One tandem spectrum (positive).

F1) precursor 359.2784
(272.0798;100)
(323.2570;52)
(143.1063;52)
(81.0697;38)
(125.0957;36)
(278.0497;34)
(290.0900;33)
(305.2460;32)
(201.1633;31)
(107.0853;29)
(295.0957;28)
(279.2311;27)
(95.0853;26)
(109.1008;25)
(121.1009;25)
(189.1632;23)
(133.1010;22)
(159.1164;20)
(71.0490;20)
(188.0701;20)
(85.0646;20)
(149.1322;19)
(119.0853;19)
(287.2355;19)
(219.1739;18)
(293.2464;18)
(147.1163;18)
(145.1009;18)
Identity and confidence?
Likely formula C20H38O5 ([M+H]+, ion C20H39O5+). RT = 4.1 min.
Assigned peaks: 323.2570 C20H35O3+ loss of 2 H2O; 305.2460 C20H33O2+ loss of 3 H2O; 293.2464 C19H33O2+ loss of CH6O3; 287.2355 C20H31O+ loss of H8O4; 279.2311 C18H31O2+ loss of C2H8O3; 189.1632 C14H21+ loss of C6H18O5; 159.1164 C12H15+; 149.1322 C11H17+; 147.1163 C11H15+; 145.1009 C11H13+; 143.1063 C8H15O2+; 133.1010 C10H13+; 125.0957 C8H13O+; 121.1009 C9H13+; 119.0853 C9H11+; 109.1008 C8H13+; 107.0853 C8H11+; 95.0853 C7H11+; 85.0646 C5H9O+; 81.0697 C6H9+; 71.0490 C4H7O+

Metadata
Sample origin: Alternaria
Acquired on: Q Exactive
Study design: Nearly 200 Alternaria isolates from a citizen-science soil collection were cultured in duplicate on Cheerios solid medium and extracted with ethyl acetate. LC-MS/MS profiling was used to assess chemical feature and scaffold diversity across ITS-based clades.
Time: 3 weeks
Extract: ethyl acetate
Method: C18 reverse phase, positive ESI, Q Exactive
Material: fungal culture extract
Title: Chemical and Genetic Fungal Diversity
Accession: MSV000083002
